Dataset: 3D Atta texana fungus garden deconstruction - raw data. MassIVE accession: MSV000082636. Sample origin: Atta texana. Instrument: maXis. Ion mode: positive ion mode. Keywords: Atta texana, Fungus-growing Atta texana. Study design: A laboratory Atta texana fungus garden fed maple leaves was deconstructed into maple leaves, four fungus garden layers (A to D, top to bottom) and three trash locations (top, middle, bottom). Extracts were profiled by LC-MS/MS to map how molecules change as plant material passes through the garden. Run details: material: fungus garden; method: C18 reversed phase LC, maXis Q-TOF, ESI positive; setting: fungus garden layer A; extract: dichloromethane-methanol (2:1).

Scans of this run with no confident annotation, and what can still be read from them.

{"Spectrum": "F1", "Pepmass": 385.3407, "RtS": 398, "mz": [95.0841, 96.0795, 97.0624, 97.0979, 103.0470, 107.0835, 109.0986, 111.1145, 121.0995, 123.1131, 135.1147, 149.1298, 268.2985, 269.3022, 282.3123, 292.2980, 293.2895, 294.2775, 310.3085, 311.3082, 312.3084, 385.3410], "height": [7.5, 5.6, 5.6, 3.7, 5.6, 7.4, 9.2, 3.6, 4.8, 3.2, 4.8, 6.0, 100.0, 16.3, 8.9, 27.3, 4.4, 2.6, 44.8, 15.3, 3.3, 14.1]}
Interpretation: Tentative composition C22H45N2O3+. A better scan would help confirm this.
Peak formulas, by exact mass: 268.2985 C18H38N+ | 310.3085 C20H40NO+ loss of C2H5NO2 | 385.3410 C22H45N2O3+ (precursor)

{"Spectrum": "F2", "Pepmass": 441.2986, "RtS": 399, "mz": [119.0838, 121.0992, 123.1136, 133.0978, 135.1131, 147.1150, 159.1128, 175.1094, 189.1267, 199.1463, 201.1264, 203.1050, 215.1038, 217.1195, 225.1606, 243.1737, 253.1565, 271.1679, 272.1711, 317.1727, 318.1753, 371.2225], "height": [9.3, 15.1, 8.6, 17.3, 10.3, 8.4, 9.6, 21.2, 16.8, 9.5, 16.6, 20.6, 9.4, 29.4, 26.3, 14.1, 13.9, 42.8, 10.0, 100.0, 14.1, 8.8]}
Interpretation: The ion is C28H41O4+. A better scan would help confirm this.

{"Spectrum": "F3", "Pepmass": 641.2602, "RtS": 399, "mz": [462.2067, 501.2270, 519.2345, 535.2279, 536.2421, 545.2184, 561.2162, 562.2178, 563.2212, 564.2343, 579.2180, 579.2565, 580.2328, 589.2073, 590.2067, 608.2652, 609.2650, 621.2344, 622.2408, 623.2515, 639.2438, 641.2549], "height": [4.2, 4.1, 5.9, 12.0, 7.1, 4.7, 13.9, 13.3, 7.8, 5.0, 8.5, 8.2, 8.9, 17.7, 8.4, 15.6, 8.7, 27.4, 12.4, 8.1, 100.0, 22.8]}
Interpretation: Tentative composition C35H37N4O8+.

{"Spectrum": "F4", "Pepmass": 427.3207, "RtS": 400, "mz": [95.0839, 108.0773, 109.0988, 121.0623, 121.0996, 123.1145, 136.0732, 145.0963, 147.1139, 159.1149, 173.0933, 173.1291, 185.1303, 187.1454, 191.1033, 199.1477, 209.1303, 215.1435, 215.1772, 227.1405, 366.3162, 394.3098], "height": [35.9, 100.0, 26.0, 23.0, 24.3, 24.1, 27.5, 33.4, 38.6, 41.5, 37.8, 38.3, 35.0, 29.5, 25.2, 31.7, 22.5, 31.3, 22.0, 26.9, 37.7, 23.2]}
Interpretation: Tentative composition C28H43O3+. Much of the strong signal is not assigned to this ion.

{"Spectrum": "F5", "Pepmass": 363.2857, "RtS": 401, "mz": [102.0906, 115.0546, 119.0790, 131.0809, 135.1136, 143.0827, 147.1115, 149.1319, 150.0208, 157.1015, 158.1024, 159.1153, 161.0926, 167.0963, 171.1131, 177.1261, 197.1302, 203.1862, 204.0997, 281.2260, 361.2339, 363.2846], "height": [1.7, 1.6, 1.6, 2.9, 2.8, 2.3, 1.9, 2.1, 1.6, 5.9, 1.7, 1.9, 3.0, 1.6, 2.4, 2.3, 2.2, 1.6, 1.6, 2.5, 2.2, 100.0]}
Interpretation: Low-mass fragments fit 157.1015 C12H13+, 149.1319 C11H17+, 131.0809 C5H11N2O2+, 115.0546 C9H7+.

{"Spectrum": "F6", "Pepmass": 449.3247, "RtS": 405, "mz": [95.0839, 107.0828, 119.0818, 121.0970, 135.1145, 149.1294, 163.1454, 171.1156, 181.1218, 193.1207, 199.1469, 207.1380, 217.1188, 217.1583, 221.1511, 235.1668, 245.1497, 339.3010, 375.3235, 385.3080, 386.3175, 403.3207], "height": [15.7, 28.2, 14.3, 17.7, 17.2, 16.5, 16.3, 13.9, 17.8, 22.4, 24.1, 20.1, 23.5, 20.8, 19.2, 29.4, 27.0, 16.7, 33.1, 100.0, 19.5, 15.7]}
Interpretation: Tentative composition C27H45O5+. A better scan would help confirm this. Much of the strong signal is not assigned to this ion.

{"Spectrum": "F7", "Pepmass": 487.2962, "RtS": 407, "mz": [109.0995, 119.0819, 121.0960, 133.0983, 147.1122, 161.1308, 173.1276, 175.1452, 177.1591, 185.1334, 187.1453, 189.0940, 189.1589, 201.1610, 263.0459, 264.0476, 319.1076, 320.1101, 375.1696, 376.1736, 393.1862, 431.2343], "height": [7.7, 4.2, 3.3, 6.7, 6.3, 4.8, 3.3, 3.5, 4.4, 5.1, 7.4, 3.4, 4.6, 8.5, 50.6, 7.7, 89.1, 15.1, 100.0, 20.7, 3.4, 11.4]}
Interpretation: Ion C29H44O4P+, likely [M+H]+ of C29H43O4P; structure open. A better scan would help confirm this.
Peak formulas, by exact mass: 263.0459 C13H12O4P+ | 319.1076 C17H20O4P+ | 431.2343 C25H36O4P+ loss of C4H8
Candidates for C29H43O4P [M+H]+, with the chance of each: CC(C)(C)c1cc2c(c(C(C)(C)C)c1)OP(=O)(O)Oc1c(cc(C(C)(C)C)cc1C(C)(C)C)C2 (16%) | other (84%)

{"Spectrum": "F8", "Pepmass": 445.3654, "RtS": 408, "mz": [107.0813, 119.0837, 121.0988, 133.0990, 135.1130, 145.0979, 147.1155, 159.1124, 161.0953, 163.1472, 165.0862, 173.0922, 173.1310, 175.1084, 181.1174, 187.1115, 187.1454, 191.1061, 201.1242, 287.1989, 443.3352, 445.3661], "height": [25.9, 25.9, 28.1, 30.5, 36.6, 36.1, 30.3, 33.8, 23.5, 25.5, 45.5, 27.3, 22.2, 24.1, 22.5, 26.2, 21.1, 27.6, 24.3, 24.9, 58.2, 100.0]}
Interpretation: Tentative composition C29H49O3+. Much of the strong signal is not assigned to this ion.

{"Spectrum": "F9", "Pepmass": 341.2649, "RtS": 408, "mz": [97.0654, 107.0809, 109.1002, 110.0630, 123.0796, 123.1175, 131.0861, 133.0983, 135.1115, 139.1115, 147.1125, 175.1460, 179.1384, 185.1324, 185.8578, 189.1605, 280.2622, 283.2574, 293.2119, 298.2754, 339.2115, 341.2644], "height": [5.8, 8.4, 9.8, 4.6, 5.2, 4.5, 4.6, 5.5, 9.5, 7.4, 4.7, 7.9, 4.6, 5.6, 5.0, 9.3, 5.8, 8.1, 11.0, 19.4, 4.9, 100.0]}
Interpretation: Low-mass fragments fit 131.0861 C10H11+, 123.1175 C9H15+, 107.0809 C3H11N2O2+, 97.0654 C6H9O+.

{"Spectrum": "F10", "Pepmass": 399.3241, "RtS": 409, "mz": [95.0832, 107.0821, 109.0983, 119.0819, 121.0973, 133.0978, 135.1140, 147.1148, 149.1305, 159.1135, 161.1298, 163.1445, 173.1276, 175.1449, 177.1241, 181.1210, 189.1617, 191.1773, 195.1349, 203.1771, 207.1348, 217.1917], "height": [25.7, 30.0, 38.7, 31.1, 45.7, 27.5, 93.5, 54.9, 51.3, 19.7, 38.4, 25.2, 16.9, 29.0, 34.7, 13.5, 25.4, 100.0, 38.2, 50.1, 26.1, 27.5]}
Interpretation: Tentative composition C27H43O2+. A better scan would help confirm this. Much of the strong signal is not assigned to this ion.

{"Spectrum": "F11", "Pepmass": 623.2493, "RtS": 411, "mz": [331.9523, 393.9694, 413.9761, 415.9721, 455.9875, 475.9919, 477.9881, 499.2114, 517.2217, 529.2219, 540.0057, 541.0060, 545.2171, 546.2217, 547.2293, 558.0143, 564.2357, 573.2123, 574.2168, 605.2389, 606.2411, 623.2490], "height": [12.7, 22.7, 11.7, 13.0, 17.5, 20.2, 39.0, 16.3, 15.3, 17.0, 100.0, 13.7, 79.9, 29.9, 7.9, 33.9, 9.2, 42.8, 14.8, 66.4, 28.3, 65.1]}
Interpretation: Ion C35H35N4O7+, likely [M+H]+ of C35H34N4O7; structure open.

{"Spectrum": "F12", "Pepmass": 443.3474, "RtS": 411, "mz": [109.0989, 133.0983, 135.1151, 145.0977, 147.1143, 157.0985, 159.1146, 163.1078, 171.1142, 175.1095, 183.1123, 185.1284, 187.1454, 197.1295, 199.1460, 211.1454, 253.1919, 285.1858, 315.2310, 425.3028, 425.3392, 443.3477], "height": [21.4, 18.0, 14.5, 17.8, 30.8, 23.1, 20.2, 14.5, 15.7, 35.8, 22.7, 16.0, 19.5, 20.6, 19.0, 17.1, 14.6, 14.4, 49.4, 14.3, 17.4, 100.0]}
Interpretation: Tentative composition C27H48NaO3+. A better scan would help confirm this.
Peak formulas, by exact mass: 175.1095 C10H16NaO+ | 425.3392 C27H46NaO2+ loss of H2O | 443.3477 C27H48NaO3+ (precursor)
Candidates for C27H48O3 [M+Na]+, with the chance of each: Cholestane-3,5,6-triol, CC(C)CCCC(C)C1CCC2C3CC(O)C4(O)CC(O)CCC4(C)C3CCC12C (17%) | 5beta-Cholestane-3beta,7alpha,25-triol, CC(CCCC(C)(C)O)C1CCC2C3C(O)CC4CC(O)CCC4(C)C3CCC12C (3%) | other (80%)

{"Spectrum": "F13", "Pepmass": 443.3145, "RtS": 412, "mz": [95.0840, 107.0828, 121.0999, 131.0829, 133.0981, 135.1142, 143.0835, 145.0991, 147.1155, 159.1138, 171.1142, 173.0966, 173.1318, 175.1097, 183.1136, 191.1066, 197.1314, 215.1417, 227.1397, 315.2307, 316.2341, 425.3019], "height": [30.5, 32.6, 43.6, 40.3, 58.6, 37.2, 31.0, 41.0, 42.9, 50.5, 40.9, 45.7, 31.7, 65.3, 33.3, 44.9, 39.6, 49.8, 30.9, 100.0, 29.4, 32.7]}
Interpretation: The ion is C28H43O4+. Much of the strong signal is not assigned to this ion.

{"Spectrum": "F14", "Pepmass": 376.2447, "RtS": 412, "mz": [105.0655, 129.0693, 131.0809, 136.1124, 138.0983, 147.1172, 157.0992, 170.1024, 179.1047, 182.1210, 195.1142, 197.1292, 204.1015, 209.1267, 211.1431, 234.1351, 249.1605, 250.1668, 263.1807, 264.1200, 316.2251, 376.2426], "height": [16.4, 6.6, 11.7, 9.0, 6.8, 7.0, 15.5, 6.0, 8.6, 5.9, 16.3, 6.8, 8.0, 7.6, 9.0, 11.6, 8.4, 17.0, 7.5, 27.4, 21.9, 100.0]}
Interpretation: Precursor loses C2H4O2 to 316.2251. Low-mass fragments fit 147.1172 C11H15+, 136.1124 C9H14N+, 131.0809 C5H11N2O2+, 129.0693 C10H9+, 105.0655 C3H9N2O2+.

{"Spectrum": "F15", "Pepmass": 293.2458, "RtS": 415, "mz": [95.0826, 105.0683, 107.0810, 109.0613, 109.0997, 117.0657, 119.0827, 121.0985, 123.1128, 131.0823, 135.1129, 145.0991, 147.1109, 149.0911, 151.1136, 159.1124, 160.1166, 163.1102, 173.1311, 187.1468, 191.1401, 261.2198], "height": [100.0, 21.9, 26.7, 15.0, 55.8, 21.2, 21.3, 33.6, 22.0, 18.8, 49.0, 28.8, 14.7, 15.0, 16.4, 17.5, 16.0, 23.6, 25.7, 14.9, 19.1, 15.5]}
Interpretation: Tentative composition C19H33O2+. A better scan would help confirm this.

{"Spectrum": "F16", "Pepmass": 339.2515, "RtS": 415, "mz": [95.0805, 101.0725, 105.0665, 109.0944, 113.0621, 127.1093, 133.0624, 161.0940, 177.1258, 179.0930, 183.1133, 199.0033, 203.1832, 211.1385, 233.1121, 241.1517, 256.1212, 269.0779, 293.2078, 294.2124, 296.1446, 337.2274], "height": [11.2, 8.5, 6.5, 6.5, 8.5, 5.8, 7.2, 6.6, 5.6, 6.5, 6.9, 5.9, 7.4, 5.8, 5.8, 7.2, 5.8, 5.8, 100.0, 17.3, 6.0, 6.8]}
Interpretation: Tentative composition C20H35O4+. Much of the strong signal is not assigned to this ion.

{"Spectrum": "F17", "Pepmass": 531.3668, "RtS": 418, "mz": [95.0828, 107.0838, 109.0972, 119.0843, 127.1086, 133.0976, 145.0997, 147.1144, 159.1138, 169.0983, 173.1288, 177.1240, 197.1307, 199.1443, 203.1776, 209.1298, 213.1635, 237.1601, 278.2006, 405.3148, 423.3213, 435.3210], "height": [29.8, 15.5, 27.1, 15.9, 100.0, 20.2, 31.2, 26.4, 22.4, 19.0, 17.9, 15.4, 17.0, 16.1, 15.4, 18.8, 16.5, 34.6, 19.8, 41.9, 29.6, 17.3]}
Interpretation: Tentative composition C32H51O6+. A better scan would help confirm this. Much of the strong signal is not assigned to this ion.

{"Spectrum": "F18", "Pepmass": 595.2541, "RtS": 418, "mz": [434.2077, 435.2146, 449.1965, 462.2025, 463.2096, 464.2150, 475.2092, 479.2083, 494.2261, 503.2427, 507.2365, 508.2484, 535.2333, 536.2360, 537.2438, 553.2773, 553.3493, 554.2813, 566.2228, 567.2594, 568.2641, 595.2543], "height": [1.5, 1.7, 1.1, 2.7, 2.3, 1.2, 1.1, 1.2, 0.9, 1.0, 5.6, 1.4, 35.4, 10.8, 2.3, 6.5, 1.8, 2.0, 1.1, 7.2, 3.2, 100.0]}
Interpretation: Ion C34H35N4O6+, likely [M+H]+ of C34H34N4O6; structure open.
Peak formulas, by exact mass: 434.2077 C25H28N3O4+ | 462.2025 C26H28N3O5+ | 535.2333 C32H31N4O4+ loss of C2H4O2 | 567.2594 C33H35N4O5+ loss of CO | 595.2543 C34H35N4O6+ (precursor)

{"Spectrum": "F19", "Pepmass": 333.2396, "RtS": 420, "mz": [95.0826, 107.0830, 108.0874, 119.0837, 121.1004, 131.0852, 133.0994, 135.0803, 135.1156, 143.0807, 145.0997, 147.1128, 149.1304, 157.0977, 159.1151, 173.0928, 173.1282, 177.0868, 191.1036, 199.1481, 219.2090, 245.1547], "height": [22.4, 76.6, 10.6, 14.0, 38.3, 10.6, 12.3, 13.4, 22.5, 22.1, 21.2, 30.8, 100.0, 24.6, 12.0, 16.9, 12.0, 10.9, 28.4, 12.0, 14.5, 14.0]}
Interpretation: Low-mass fragments fit 147.1128 C6H15N2O2+, 143.0807 C6H11N2O2+, 131.0852 C10H11+.

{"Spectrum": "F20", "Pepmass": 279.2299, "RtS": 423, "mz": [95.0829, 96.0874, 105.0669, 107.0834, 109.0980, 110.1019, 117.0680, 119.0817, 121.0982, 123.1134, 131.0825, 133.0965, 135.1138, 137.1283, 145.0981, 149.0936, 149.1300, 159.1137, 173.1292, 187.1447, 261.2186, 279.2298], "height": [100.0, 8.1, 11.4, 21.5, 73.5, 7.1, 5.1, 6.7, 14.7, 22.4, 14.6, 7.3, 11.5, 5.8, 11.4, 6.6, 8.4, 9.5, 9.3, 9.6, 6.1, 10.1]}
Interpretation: The ion is C18H31O2+. A better scan would help confirm this. Much of the strong signal is not assigned to this ion.

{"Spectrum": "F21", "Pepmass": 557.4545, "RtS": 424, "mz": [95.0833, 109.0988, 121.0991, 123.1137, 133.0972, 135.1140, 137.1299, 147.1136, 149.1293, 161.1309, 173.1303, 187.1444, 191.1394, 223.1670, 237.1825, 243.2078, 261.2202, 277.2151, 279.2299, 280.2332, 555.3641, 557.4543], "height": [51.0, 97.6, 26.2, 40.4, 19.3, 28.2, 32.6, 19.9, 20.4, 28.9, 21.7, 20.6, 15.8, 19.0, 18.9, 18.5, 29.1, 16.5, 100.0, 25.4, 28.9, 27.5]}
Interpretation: Tentative composition C36H61O4+. This ion alone may not settle the call. Much of the strong signal is not assigned to this ion.

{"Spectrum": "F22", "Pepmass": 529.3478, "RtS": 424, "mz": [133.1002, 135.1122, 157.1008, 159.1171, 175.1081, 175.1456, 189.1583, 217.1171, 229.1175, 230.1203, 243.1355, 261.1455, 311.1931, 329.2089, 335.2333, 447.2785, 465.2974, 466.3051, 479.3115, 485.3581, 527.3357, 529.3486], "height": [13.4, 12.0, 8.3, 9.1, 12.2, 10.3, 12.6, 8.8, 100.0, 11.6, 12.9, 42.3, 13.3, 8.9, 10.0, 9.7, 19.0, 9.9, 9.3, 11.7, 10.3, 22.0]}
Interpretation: Precursor loses CO2 to 485.3581. Low-mass fragments fit 159.1171 C12H15+, 157.1008 C12H13+, 135.1122 C5H15N2O2+.
